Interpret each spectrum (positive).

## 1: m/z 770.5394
125.096 100 C8H13O+
107.086 81 C8H11+
149.096 76 C10H13O+
657.436 58 C39H61O8+ (loss of C3H15NO3)
153.091 48 C9H13O2+
123.081 43 C8H11O+
167.107 37 C10H15O2+
461.326 28 C28H45O5+
675.446 27 C39H63O9+ (loss of C3H13NO2)
135.080 23 C9H11O+
ID: C42H76NO11+; most likely C42H72O11 as [M+NH4]+. No structure assigned. (p = 0.81). RT = 921 s

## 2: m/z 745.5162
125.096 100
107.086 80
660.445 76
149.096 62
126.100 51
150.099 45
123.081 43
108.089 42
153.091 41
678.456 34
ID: Low-mass fragments fit 149.096 C10H13O+, 125.096 C8H13O+, 123.081 C8H11O+, 107.086 C8H11+. RT = 922 s

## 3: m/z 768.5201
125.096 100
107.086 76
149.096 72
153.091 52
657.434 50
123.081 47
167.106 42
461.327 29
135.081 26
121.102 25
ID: Low-mass fragments fit 149.096 C10H13O+, 135.081 C9H11O+, 125.096 C8H13O+, 123.081 C8H11O+, 121.102 C9H13+, 107.086 C8H11+. RT = 924 s

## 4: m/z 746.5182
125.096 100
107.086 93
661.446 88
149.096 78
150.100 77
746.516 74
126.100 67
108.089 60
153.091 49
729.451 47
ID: Low-mass fragments fit 149.096 C10H13O+, 125.096 C8H13O+, 107.086 C8H11+. Formula candidates: C41H73NNaO9+, score 0.21. RT = 924 s

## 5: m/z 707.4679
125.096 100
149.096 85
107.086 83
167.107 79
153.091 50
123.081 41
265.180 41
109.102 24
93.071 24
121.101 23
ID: Low-mass fragments fit 153.091 C9H13O2+, 149.096 C10H13O+, 125.096 C8H13O+, 123.081 C8H11O+, 121.101 C9H13+, 109.102 C8H13+, 107.086 C8H11+. Formula candidates: C47H63O5+, score 0.43; C35H67N2O12+, score 0.20. RT = 925 s

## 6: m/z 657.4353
149.096 100 C10H13O+
107.086 85 C8H11+
125.096 77 C8H13O+
123.081 55 C8H11O+
153.091 48 C9H13O2+
167.107 31 C10H15O2+
109.102 30 C8H13+
135.081 27 C9H11O+
95.086 22 C7H11+
121.101 20 C9H13+
ID: Tentative composition C39H61O8+. (p = 0.79). RT = 926 s

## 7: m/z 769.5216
125.096 100 C8H13O+
107.086 89 C8H11+
149.096 81 C10H13O+
259.091 81
658.437 78
153.091 60 C9H13O2+
167.107 50 C10H15O2+
123.081 38 C8H11O+
640.426 36
462.330 34
ID: Tentative composition C41H73N2O11+. This ion alone may not settle the call. (p = 0.63). RT = 928 s

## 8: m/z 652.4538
652.455 100 C38H63NNaO6+ precursor
244.079 34 C8H15NNaO6+
226.069 11 C8H13NNaO5+
224.053 5 C8H11NNaO5+
242.064 4 C8H13NNaO6+
124.038 3 C4H7NNaO2+
81.071 2 C6H9+
95.086 2 C7H11+
143.032 2 C4H8NaO4+
148.037 2 C6H7NNaO2+
ID: C38H63NNaO6+; most likely C38H63NO6 as [M+Na]+. No structure assigned. (p = 0.86). RT = 930 s

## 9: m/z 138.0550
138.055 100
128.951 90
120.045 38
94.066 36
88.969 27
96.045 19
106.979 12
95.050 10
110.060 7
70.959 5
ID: Ion formula C7H8NO2+; adduct and structure open. RT = 933 s

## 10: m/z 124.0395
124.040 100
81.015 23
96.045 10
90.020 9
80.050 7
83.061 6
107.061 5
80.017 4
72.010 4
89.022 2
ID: C6H6NO2+; most likely C6H5NO2 as [M+H]+. No structure assigned. RT = 933 s

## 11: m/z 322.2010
191.107 100 C12H15O2+ (loss of C6H13NO2)
163.112 71 C11H15O+ (loss of C7H13NO3)
119.086 54 C9H11+
145.101 53 C11H13+ (loss of C7H15NO4)
86.097 17 C5H12N+
117.070 15 C9H9+
91.055 15 C7H7+
121.101 11 C9H13+
135.117 9 C10H15+ (loss of C8H13NO4)
93.070 8 C7H9+
ID: [M+H]+ of C18H27NO4; probably CFA-L-isoleucine, CCC1C=C(C(=O)NC(C(=O)O)C(C)CC)C2CCC(=O)C2C1 or a near isomer. Likely class: Carboxylic acids and derivatives. (p = 0.71). RT = 934 s.
Ranked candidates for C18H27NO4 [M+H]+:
- 0.44 CFA-L-isoleucine, CCC1C=C(C(=O)NC(C(=O)O)C(C)CC)C2CCC(=O)C2C1
- 0.56 not listed

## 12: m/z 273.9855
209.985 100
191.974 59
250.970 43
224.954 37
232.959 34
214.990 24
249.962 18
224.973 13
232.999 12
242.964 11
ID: Likely inorganic or metal-containing ion. (p = 0.80). RT = 935 s

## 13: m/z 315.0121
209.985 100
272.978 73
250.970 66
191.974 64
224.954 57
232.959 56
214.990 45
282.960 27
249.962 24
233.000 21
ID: Likely inorganic or metal-containing ion. (p = 0.80). RT = 936 s

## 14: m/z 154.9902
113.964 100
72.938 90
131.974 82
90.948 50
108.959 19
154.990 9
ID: Likely inorganic or metal-containing ion. (p = 0.80). RT = 936 s

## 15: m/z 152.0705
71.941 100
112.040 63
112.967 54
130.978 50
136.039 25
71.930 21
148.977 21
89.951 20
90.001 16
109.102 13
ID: Tentative composition C8H10NO2+. Some main peaks are unassigned, so the spectrum may be mixed. RT = 937 s

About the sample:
Organism: Streptomyces scabies
Instrument: Q Exactive
Genotype: knockout
Medium: YMS
Extract: methanol
Title: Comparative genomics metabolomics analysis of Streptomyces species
